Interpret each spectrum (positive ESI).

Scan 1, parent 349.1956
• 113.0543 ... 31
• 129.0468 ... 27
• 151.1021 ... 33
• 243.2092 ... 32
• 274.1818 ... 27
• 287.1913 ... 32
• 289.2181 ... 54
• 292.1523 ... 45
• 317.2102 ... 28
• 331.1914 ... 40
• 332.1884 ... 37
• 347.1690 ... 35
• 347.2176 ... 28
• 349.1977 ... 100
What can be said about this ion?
No annotation. RT 273 s.

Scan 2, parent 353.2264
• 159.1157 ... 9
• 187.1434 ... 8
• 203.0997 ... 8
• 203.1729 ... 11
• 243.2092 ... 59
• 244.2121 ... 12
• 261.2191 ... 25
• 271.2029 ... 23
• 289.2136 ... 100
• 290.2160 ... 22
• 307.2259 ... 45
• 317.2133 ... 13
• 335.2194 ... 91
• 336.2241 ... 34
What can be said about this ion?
Best ion formula, uncertain: C20H31O5+. The selected precursor is its M+2 isotope peak. Confidence 0.65. RT 270 s.

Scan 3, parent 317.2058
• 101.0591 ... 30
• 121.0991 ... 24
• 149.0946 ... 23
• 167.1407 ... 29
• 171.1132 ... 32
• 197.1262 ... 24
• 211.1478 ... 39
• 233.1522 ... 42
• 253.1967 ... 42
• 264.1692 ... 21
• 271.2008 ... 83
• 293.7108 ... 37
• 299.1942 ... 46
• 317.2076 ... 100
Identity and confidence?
Ranked ion formulas (unconfirmed): C15H29N2O5+ (57% of fragment height). The first would be C15H28N2O5 as [M+H]+. If C15H29N2O5+: assigned ions: 299.1942 C15H27N2O4+, 271.2008 C14H27N2O3+, 197.1262 C10H17N2O2+, 171.1132 C8H15N2O2+, 149.0946 C10H13O+, 121.0991 C9H13+, 101.0591 C5H9O2+. Precursor loses H2O to 299.1942, CH2O2 to 271.2008. RT 271 s.

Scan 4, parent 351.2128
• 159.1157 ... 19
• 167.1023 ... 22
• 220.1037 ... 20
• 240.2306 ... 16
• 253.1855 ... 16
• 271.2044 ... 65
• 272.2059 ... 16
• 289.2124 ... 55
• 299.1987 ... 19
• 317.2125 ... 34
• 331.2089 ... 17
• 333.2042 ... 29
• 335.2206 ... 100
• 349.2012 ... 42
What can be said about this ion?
Best ion formula, uncertain: C20H31O5+. This scan alone may not settle the call. RT 282 s.

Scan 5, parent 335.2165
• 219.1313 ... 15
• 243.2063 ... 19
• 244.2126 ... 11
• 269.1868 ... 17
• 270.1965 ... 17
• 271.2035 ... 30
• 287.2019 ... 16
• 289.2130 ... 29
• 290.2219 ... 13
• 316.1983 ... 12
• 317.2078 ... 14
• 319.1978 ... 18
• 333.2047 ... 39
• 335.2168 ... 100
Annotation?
Ranked ion formulas (unconfirmed): C15H31N2O6+ (75% of fragment height). The first would be C15H30N2O6 as [M+H]+. If C15H31N2O6+: fragments: 317.2078 C15H29N2O5+, 289.2130 C14H29N2O4+, 271.2035 C14H27N2O3+, 269.1868 C14H25N2O3+, 243.2063 C13H27N2O2+, 219.1313 C9H19N2O4+. Precursor loses H2O to 317.2078, CH2O2 to 289.2130. RT 272 s.

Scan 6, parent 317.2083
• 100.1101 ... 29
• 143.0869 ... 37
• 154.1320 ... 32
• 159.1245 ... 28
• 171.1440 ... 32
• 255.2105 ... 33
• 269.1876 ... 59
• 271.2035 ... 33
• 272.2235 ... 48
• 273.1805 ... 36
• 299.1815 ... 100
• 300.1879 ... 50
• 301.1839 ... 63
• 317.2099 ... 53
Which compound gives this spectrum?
Best ion formula, uncertain: C20H29O3+. This scan alone may not settle the call. Much of the strong signal is not assigned to this ion. RT 273 s.

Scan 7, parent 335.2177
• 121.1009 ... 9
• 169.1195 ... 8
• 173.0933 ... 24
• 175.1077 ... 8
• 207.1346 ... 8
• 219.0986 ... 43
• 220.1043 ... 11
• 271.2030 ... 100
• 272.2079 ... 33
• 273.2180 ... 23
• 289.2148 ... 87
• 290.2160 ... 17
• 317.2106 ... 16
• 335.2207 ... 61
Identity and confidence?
Likely formula C20H30O4 ([M+H]+, ion C20H31O4+). This scan alone may not settle the call. Confidence 0.74. RT 281 s.
Fragment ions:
121.1009 C9H13+
271.2030 C19H27O+ (loss of CH2O2 + H2O)
273.2180 C19H29O+ (loss of CH2O3)
289.2148 C19H29O2+ (loss of CH2O2)
317.2106 C20H29O3+ (loss of H2O)
335.2207 precursor

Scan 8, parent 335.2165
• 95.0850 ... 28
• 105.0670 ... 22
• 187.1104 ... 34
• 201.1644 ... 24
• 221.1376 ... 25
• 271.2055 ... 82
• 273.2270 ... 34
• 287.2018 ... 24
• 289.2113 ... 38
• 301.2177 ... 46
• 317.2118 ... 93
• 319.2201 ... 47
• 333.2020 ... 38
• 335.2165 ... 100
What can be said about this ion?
Best ion formula, uncertain: C20H29O4+. The selected precursor is its M+2 isotope peak. RT 268 s.

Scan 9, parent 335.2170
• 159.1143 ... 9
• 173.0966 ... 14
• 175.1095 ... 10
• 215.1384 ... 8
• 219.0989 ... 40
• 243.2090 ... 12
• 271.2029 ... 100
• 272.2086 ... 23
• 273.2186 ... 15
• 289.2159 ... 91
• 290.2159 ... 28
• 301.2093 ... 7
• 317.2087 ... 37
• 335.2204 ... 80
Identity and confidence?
Precursor loses H2O to 317.2087, CH2O2 + H2O to 271.2029. RT 282 s.

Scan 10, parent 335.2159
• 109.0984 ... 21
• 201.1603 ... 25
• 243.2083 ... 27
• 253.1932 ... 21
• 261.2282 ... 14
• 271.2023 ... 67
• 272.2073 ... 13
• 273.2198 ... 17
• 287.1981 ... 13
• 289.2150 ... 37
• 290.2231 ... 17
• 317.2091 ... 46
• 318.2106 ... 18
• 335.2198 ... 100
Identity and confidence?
Ranked ion formulas (unconfirmed): C15H31N2O6+ (66% of fragment height). Precursor loses CH2O2 + H2O to 271.2023. RT 270 s.

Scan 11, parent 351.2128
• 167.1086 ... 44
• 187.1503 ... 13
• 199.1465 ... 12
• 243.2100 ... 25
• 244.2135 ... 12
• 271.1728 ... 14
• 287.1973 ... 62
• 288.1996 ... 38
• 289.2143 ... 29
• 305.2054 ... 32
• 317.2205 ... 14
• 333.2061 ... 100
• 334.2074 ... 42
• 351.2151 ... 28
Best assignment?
The ion is C20H31O5+. This scan alone may not settle the call. Confidence 0.96. RT 280 s.
Fragment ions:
199.1465 C15H19+ (loss of C5H12O5)
243.2100 C18H27+ (loss of C2H4O5)
287.1973 C19H27O2+ (loss of CH2O2 + H2O)
289.2143 C19H29O2+ (loss of CH2O3)
333.2061 C20H29O4+ (loss of H2O)
351.2151 precursor

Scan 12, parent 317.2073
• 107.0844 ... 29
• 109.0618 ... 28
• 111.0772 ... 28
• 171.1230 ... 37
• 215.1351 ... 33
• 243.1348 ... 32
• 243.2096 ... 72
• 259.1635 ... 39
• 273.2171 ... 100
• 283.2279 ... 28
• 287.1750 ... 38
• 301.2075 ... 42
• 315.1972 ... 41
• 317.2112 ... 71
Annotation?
Best ion formula, uncertain: C20H29O3+. This scan alone may not settle the call. Much of the strong signal is not assigned to this ion. RT 280 s.

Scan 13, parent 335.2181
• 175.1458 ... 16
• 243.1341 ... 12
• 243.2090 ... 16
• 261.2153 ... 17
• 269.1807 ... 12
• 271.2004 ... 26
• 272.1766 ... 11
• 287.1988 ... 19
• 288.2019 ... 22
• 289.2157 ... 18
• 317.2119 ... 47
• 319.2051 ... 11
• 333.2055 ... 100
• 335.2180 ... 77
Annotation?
The ion is C20H31O4+. This scan alone may not settle the call. RT 277 s.

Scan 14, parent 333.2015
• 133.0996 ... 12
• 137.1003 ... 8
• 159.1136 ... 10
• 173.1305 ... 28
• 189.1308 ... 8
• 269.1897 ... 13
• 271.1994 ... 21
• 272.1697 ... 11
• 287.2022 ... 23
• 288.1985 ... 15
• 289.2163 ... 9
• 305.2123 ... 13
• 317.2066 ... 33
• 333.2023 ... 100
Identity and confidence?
The ion is C20H29O4+. This scan alone may not settle the call. RT 278 s.

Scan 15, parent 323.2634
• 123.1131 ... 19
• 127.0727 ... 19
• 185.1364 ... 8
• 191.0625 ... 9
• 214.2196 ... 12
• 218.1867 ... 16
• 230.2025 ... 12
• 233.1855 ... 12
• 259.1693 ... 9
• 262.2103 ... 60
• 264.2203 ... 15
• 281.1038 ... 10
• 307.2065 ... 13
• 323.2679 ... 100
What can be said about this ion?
The ion is C17H36N2NaO2+. Another ion of the same compound would help confirm this. RT 282 s.

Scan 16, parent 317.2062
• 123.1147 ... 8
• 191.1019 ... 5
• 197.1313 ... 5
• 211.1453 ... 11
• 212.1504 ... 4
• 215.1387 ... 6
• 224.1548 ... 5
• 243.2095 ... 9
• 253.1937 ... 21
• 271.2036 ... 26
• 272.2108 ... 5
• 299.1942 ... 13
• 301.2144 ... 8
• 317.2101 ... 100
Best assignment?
Best ion formula, uncertain: C15H29N2O5+. This spectrum alone may not be enough to confirm it. Confidence 0.57. RT 269 s.
Fragment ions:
191.1019 C7H15N2O4+ (loss of C8H14O)
211.1453 C11H19N2O2+ (loss of C4H10O3)
215.1387 C10H19N2O3+ (loss of C5H10O2)
253.1937 C14H25N2O2+ (loss of CH2O2 + H2O)
271.2036 C14H27N2O3+ (loss of CH2O2)
299.1942 C15H27N2O4+ (loss of H2O)
317.2101 precursor

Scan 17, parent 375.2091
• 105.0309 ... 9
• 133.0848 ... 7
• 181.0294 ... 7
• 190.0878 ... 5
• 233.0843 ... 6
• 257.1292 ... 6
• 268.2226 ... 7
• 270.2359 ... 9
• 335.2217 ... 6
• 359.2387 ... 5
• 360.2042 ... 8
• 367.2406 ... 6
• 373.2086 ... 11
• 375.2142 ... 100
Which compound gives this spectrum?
Best ion formula, uncertain: C20H32NaO5+. Another ion of the same compound would help confirm this. RT 273 s.

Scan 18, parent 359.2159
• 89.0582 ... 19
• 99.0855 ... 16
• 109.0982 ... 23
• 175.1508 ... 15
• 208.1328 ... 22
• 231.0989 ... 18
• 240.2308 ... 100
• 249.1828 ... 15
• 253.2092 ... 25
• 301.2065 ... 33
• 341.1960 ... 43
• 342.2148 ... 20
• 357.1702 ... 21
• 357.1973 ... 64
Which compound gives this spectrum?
Best ion formula, uncertain: C20H32NaO4+. Another ion of the same compound would help confirm this. Much of the strong signal is not assigned to this ion. RT 268 s.

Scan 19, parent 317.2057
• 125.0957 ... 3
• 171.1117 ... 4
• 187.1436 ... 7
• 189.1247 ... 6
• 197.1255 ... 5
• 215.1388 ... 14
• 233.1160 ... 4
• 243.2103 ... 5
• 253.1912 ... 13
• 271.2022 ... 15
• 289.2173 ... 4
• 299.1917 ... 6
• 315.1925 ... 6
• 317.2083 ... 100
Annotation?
Best ion formula, uncertain: C15H29N2O5+. This spectrum alone may not be enough to confirm it. Confidence 0.67. RT 275 s.
Fragment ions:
125.0957 C8H13O+ (loss of C7H16N2O4)
171.1117 C8H15N2O2+ (loss of C7H14O3)
187.1436 C9H19N2O2+ (loss of C6H10O3)
189.1247 C8H17N2O3+ (loss of C7H12O2)
215.1388 C10H19N2O3+ (loss of C5H10O2)
253.1912 C14H25N2O2+ (loss of CH2O2 + H2O)
271.2022 C14H27N2O3+ (loss of CH2O2)
317.2083 precursor

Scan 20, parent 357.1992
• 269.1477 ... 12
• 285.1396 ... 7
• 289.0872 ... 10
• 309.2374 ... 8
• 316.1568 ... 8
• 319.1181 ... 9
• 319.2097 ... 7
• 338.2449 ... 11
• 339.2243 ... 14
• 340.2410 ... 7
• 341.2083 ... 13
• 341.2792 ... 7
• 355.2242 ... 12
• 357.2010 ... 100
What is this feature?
Best ion formula, uncertain: C20H30NaO4+. Another ion of the same compound would help confirm this. RT 283 s.

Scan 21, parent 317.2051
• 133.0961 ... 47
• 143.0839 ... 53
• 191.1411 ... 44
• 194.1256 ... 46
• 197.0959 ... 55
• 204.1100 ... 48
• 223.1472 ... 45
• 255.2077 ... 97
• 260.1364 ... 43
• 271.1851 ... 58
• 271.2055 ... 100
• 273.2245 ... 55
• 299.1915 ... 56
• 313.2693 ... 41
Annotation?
Best ion formula, uncertain: C15H29N2O5+. This spectrum alone may not be enough to confirm it. RT 284 s.

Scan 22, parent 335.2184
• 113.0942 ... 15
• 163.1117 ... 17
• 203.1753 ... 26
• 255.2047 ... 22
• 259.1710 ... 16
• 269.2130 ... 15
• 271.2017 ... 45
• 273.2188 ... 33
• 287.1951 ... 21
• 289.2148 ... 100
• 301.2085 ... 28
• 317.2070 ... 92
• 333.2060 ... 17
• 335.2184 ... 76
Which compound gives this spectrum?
The ion is C20H31O4+. This scan alone may not settle the call. RT 280 s.

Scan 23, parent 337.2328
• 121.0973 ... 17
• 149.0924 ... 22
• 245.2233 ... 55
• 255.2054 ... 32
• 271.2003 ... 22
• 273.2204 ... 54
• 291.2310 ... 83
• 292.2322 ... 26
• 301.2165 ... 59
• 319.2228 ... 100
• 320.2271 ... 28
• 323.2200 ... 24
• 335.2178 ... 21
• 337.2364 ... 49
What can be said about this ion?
Best ion formula, uncertain: C20H33O4+. Confidence 0.80. RT 287 s.
Fragment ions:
245.2233 C18H29+ (loss of C2H4O4)
273.2204 C19H29O+ (loss of CH2O2 + H2O)
291.2310 C19H31O2+ (loss of CH2O2)
301.2165 C20H29O2+ (loss of 2 H2O)
319.2228 C20H31O3+ (loss of H2O)
323.2200 C19H31O4+ (loss of CH2)
337.2364 precursor

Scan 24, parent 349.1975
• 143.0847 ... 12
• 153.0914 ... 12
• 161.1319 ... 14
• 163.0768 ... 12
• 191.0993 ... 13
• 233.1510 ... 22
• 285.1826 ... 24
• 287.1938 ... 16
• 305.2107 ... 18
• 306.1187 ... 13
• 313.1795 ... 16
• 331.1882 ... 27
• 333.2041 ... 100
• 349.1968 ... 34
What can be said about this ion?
The ion is C20H29O5+. This scan alone may not settle the call. Confidence 0.93. RT 276 s.
Fragment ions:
143.0847 C11H11+
153.0914 C9H13O2+ (loss of C11H16O3)
161.1319 C12H17+ (loss of C8H12O5)
163.0768 C10H11O2+ (loss of C10H18O3)
233.1510 C15H21O2+ (loss of C5H8O3)
285.1826 C19H25O2+ (loss of CH2O2 + H2O)
305.2107 C19H29O3+ (loss of CO2)
313.1795 C20H25O3+ (loss of 2 H2O)
331.1882 C20H27O4+ (loss of H2O)
349.1968 precursor

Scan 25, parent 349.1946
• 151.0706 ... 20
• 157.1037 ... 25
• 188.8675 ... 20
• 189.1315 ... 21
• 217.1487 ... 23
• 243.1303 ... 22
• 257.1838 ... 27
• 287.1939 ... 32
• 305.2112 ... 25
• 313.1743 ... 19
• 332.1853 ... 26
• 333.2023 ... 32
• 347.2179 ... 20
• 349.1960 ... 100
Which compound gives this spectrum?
Precursor loses 2 H2O to 313.1743. RT 272 s.

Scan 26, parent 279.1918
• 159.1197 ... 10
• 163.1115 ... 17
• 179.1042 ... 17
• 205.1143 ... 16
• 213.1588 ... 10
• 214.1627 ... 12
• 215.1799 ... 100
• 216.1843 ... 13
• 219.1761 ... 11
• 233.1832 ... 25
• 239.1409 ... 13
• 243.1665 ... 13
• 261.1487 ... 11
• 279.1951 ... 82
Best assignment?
The ion is C17H27O3+. This scan alone may not settle the call. RT 281 s.

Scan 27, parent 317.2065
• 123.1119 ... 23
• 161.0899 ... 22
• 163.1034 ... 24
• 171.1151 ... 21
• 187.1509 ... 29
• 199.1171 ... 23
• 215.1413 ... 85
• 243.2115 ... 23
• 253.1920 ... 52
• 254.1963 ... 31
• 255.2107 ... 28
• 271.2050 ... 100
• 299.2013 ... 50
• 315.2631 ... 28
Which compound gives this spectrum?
Ranked ion formulas (unconfirmed): C18H30NaO3+ (60% of fragment height). Precursor loses CH2O2 + H2O to 253.1920. RT 277 s.

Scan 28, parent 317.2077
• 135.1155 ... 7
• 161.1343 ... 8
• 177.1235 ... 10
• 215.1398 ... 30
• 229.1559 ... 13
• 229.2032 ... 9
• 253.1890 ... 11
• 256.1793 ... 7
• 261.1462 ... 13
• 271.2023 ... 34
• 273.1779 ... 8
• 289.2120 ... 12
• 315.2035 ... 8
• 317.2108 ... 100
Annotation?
The ion is C20H29O3+. This scan alone may not settle the call. RT 278 s.

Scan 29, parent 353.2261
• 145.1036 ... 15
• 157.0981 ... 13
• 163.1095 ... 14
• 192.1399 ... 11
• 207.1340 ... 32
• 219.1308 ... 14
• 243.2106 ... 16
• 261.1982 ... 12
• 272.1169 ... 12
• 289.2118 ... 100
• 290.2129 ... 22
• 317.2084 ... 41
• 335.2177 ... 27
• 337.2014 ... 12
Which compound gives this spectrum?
Precursor loses H2O to 335.2177, CH2O2 + H2O to 289.2118. RT 274 s.

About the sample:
Species: Homo sapiens
Acquired on: maXis
Preparation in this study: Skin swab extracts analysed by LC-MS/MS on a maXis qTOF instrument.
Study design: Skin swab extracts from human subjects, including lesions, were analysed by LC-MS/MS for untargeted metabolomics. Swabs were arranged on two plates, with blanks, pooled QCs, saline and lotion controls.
Material: skin swab extract
Title: skin swabs
